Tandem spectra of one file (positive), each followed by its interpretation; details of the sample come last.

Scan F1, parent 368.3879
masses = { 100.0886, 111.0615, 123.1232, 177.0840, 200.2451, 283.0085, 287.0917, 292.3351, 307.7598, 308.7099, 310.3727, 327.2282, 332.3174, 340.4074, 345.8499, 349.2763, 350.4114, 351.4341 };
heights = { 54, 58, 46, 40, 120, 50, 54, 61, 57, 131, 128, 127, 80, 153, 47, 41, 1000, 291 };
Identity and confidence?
Tentative composition C24H50NO+. This scan alone may not settle the call. Some main peaks are unassigned, so the spectrum may be mixed. Elutes at 43.7 min.

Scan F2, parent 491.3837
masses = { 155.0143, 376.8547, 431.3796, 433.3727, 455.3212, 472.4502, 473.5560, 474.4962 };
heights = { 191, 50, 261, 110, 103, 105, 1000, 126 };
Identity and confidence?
Tentative composition C29H51N2O4+. This scan alone may not settle the call. Some main peaks are unassigned, so the spectrum may be mixed. Elutes at 43.8 min.

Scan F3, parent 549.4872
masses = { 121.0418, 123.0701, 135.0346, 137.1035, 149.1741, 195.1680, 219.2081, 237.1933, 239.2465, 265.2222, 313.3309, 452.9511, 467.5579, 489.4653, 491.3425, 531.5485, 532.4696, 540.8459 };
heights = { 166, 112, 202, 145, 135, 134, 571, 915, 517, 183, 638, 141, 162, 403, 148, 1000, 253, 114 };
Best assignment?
The ion is C35H65O4+. This scan alone may not settle the call. Some main peaks are unassigned, so the spectrum may be mixed. Elutes at 43.8 min.

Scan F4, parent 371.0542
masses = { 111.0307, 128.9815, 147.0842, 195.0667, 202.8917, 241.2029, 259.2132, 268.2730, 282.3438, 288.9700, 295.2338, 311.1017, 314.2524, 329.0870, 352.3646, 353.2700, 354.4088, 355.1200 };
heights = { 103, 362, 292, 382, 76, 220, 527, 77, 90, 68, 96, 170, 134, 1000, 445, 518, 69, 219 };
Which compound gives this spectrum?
Likely metal adduct ion. This scan alone may not settle the call. Estimated probability 0.76. Elutes at 43.9 min.

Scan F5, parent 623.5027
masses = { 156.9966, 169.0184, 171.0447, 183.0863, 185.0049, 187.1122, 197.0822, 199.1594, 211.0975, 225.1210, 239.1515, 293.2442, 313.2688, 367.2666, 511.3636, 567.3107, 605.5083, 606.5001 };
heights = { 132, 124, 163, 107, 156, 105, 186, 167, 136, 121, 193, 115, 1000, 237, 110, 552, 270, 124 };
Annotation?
The ion is C41H67O4+. This scan alone may not settle the call. Some main peaks are unassigned, so the spectrum may be mixed. Elutes at 43.9 min.

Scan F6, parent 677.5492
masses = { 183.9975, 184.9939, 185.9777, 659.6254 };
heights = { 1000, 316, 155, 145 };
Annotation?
Likely inorganic or metal-containing ion. This scan alone may not settle the call. Estimated probability 0.78. Elutes at 44.0 min.

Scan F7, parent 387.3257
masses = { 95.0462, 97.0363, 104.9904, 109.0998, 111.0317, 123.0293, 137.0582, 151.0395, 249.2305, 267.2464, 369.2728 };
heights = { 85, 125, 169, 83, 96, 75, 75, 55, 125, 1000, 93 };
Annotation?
The ion is C26H43O2+. This scan alone may not settle the call. Some main peaks are unassigned, so the spectrum may be mixed. Elutes at 44.0 min.

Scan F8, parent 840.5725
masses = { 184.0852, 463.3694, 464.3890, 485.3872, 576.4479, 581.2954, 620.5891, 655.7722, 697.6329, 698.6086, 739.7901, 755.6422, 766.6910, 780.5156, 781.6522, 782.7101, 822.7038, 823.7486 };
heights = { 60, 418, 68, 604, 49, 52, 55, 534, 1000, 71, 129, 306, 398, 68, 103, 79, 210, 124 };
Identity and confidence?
Tentative composition C46H83NO10P+. This scan alone may not settle the call. Some main peaks are unassigned, so the spectrum may be mixed. Elutes at 44.1 min.

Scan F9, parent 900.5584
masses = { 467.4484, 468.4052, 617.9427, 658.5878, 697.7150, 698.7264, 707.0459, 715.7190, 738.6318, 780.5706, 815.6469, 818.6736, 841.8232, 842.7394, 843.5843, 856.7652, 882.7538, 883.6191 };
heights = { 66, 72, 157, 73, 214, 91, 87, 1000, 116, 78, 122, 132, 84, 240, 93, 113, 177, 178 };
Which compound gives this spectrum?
Tentative composition C47H83NO13P+. This ion alone may not settle the call. Some main peaks are unassigned, so the spectrum may be mixed. Elutes at 44.1 min.

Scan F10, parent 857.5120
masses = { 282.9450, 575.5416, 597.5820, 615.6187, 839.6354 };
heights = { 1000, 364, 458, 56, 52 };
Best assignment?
The ion is C43H79NaO13P+. This scan alone may not settle the call. Elutes at 44.2 min.

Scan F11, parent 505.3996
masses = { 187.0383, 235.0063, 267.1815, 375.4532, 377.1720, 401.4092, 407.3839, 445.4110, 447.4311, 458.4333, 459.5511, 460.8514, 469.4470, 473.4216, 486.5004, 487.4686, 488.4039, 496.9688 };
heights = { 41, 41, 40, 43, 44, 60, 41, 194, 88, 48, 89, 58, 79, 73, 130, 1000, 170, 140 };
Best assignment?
Tentative composition C30H53N2O4+. This scan alone may not settle the call. Some main peaks are unassigned, so the spectrum may be mixed. Elutes at 44.4 min.

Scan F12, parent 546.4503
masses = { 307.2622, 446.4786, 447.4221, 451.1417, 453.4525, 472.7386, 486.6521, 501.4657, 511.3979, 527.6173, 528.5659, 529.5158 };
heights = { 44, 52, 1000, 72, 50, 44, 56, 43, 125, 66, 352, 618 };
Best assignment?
Tentative composition C34H60NO4+. Elutes at 44.5 min.

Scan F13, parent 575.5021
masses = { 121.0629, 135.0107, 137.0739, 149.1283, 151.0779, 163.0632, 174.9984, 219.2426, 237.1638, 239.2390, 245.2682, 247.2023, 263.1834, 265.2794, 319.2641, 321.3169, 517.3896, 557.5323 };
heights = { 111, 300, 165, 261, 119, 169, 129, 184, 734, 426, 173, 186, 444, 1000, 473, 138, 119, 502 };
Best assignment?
Tentative composition C37H67O4+. Some main peaks are unassigned, so the spectrum may be mixed. Elutes at 44.6 min.

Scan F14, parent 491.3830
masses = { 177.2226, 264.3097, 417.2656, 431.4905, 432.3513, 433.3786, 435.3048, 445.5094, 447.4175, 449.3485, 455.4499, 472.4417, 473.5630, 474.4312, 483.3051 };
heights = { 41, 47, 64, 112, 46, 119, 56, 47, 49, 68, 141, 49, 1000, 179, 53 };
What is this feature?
Tentative composition C29H51N2O4+. This scan alone may not settle the call. Some main peaks are unassigned, so the spectrum may be mixed. Elutes at 44.9 min.

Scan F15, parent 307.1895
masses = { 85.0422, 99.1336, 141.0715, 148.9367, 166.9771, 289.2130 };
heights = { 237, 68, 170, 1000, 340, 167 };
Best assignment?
The ion is C18H27O4+. This scan alone may not settle the call. Some main peaks are unassigned, so the spectrum may be mixed. Elutes at 45.0 min.

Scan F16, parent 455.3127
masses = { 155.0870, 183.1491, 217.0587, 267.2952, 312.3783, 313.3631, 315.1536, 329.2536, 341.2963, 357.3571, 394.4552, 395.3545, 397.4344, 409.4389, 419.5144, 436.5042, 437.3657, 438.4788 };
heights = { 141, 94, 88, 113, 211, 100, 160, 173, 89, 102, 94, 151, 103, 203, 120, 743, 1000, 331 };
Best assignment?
Tentative composition C27H44NaO4+. This ion alone may not settle the call. Elutes at 45.0 min.

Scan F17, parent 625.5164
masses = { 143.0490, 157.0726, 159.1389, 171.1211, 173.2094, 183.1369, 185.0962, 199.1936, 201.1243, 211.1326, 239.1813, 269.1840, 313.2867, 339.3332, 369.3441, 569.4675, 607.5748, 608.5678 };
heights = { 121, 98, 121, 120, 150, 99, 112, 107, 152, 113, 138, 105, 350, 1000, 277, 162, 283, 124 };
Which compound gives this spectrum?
Tentative composition C41H69O4+. This scan alone may not settle the call. Some main peaks are unassigned, so the spectrum may be mixed. Elutes at 45.1 min.

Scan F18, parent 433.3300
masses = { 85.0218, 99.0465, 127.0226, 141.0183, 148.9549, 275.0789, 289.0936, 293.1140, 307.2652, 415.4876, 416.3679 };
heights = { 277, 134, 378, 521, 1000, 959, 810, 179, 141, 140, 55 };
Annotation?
Tentative composition C27H45O4+. This scan alone may not settle the call. Some main peaks are unassigned, so the spectrum may be mixed. Elutes at 45.2 min.

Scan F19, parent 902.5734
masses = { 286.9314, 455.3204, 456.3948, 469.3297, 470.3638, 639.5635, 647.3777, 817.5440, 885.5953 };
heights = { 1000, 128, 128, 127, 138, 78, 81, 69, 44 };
ann = ["C4H2NO12P+•", "C22H47O9+", "", "", "C30H48NO3+", "", "C29H60O13P+", "", ""]
What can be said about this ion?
Tentative composition C47H85NO13P+. This ion alone may not settle the call. Estimated probability 0.66. Elutes at 45.2 min.

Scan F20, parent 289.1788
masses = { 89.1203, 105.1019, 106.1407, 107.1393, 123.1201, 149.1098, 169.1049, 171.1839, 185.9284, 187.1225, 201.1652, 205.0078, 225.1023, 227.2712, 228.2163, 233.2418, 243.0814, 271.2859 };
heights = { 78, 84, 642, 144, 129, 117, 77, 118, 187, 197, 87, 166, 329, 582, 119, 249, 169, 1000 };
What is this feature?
The ion is C18H25O3+. This scan alone may not settle the call. Some main peaks are unassigned, so the spectrum may be mixed. Elutes at 45.2 min.

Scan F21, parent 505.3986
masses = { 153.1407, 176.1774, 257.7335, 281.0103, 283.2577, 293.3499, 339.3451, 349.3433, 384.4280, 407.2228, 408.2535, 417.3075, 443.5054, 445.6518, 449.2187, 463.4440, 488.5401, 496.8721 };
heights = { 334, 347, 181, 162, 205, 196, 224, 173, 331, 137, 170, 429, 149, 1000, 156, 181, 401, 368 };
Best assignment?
Tentative composition C30H53N2O4+. This scan alone may not settle the call. Some main peaks are unassigned, so the spectrum may be mixed. Elutes at 45.4 min.

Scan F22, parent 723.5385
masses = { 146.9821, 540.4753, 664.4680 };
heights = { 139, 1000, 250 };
ann = ["C2H5NaO4P+", "C34H63NNaO2+", "C36H68NNaO6P+ loss of C3H9N"]
Annotation?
Tentatively the lipid SM 34:2;O2 (C39H77N2O6P, [M+Na]+). Estimated probability 0.54. Elutes at 45.5 min.

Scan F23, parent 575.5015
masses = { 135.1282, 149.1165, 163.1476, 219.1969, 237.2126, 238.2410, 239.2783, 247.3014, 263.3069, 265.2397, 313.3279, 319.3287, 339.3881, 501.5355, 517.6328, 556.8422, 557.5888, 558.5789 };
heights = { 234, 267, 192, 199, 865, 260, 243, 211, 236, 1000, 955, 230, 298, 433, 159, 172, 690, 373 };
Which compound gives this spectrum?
Tentative composition C37H67O4+. This scan alone may not settle the call. Some main peaks are unassigned, so the spectrum may be mixed. Elutes at 45.7 min.

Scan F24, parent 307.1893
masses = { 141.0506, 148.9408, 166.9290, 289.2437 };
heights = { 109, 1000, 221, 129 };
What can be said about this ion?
Tentative composition C18H27O4+. This scan alone may not settle the call. Some main peaks are unassigned, so the spectrum may be mixed. Elutes at 46.0 min.

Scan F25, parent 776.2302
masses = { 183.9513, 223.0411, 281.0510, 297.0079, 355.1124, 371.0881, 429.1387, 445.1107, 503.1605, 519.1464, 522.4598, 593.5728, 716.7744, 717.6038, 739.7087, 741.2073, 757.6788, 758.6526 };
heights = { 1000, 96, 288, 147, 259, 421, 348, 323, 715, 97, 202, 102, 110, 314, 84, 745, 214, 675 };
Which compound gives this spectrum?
Likely siloxane background ion. This scan alone may not settle the call. Estimated probability 0.93. Elutes at 46.0 min.

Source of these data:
Source: Homo sapiens
Instrument: LTQ Orbitrap Velos
Sample metadata: treatment: MERS-CoV delta4b mutant infection; time: 0 hours; method: lipidomics, positive mode; material: Calu-3 2B4 cells
Dataset: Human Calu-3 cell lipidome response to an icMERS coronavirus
